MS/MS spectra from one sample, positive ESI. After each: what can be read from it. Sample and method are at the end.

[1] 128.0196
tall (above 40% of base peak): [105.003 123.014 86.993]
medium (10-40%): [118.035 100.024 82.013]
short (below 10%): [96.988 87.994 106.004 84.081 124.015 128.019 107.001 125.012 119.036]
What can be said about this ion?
Probably not a sample metabolite as such: magnesium adduct ion, MgC3H6NO3+. Estimated probability 0.66. RT 0.2 min.

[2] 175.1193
tall (above 40% of base peak): [175.121 [C6H15N4O2+ precursor] 116.069]
medium (10-40%): [105.002 158.095 123.014 130.097 [C5H12N3O+ (CH3NO lost)] 157.107 [C6H13N4O+ (H2O lost)] 110.008]
short (below 10%): [125.012]
Best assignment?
Tentatively Arginine, NC(N)=NCCCC(N)C(=O)O (C6H14N4O2, [M+H]+). A better scan would help confirm this. Estimated probability 0.58. RT 0.3 min.
Possible structures for C6H14N4O2 [M+H]+ (probability): Arginine, NC(N)=NCCCC(N)C(=O)O: 58%; 3-amino-5-(diaminomethylideneamino)pentanoic acid, N=C(N)NCCC(N)CC(=O)O: 3%; other: 39%

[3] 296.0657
tall (above 40% of base peak): [86.097 [C5H12N+] 104.107 [C5H14NO+] 169.986]
medium (10-40%): [296.064 [C8H20KNO6P+ precursor] 236.996 148.006 180.904 118.039 164.931]
short (below 10%): [139.088 180.073 121.074 163.980 231.062 122.073 179.096 166.097 212.854]
Annotation?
Tentatively Glycero-3-phosphocholine, C[N+](C)(C)CCOP(=O)([O-])OCC(O)CO (C8H20NO6P, [M+K]+). A better scan would help confirm this. Estimated probability 0.51. RT 0.3 min.
Possible structures for C8H20NO6P [M+K]+ (probability): Glycero-3-phosphocholine, C[N+](C)(C)CCOP(=O)([O-])OCC(O)CO: 51%; other: 49%

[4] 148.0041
tall (above 40% of base peak): [84.044 [C2H7NNaO+ (O2S lost)] 84.081]
medium (10-40%): [102.054 130.088 85.046]
short (below 10%): [130.051 130.983 85.080 148.003 [C2H7NNaO3S+ precursor]]
What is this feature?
[M+Na]+ of C2H7NO3S, probably Taurine, NCCS(=O)(=O)O. Class: Organic sulfonic acids and derivatives. Another ion of the same compound would help confirm this. Estimated probability 0.89. RT 0.3 min.

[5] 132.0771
tall (above 40% of base peak): [90.055 [C3H8NO2+ (CH2N2 lost)] 132.077 [C4H10N3O2+ precursor]]
medium (10-40%): [87.054 [C3H7N2O+ (CH3NO lost)]]
short (below 10%): [87.078 114.066]
Annotation?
[M+H]+ of C4H9N3O2, probably Creatine, CN(CC(=O)O)C(=N)N. Class: Carboxylic acids and derivatives. Estimated probability 0.86. RT 0.3 min.
Possible structures for C4H9N3O2 [M+H]+ (probability): Creatine, CN(CC(=O)O)C(=N)N: 86%; other: 14%

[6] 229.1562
tall (above 40% of base peak): [229.156 [C11H21N2O3+ precursor] 142.087 [C7H12NO2+ (C4H9NO lost)]]
medium (10-40%): [96.081 [C6H10N+] 114.056 [C5H8NO2+]]
short (below 10%): [114.092 [C6H12NO+] 98.061 [C5H8NO+] 143.091 116.070]
Annotation?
Tentatively Tmap, CC(C(=O)N1CCCC1C(=O)[O-])[N+](C)(C)C (C11H21N2O3, [M]+). Estimated probability 0.69. RT 0.4 min.
Possible structures (probability): Tmap, CC(C(=O)N1CCCC1C(=O)[O-])[N+](C)(C)C as [M]+: 69%; C[N+](C)(C)CCC(=O)N1CCCC1C(=O)O as [M]+ (in silico): 3%; other: 28%

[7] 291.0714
tall (above 40% of base peak): [159.029]
medium (10-40%): [190.966 291.072 [C10H12N4NaO5+ precursor]]
short (below 10%): [174.039 88.039 [C3H6NO2+] 160.025 [C5H6NO5+] 84.079 281.156 128.045 [C4H6N3O2+] 108.013 214.057 110.074 139.039 [C7H7O3+] 166.005 153.042 202.008 243.994 81.043 [C2H6N2Na+]]
Annotation?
Tentatively Inosine, O=c1nc[nH]c2c1ncn2C1OC(CO)C(O)C1O (C10H12N4O5, [M+Na]+). Class: Purine nucleosides. A better scan would help confirm this. Estimated probability 0.69. RT 0.4 min.
Possible structures for C10H12N4O5 [M+Na]+ (probability): Inosine, O=c1nc[nH]c2c1ncn2C1OC(CO)C(O)C1O: 69%; Allopurinol riboside, OCC1OC(n2ncc3c(O)ncnc32)C(O)C1O: 4%; other: 27%

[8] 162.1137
tall (above 40% of base peak): [162.113 [C7H16NO3+ precursor]]
medium (10-40%): [103.040 [C4H7O3+ (C3H9N lost)] 84.045 [C4H6NO+ (C3H10O2 lost)] 85.028 [C4H5O2+ (C3H11NO lost)] 102.093 [C5H12NO+ (C2H4O2 lost)]]
short (below 10%): [116.072 [C5H10NO2+ (C2H6O lost)] 121.047 104.048 99.040 120.979 105.039 83.979 91.053 103.094 116.107 103.020 101.061 128.032]
Best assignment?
Ion formula C7H16NO3+; adduct and structure open. Class: Organonitrogen compounds. A better scan would help confirm this. Estimated probability 0.92. RT 0.5 min.

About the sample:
Sample origin: Mus musculus
Acquired on: maXis
Health: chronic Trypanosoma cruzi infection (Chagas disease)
Material: heart tissue
Study: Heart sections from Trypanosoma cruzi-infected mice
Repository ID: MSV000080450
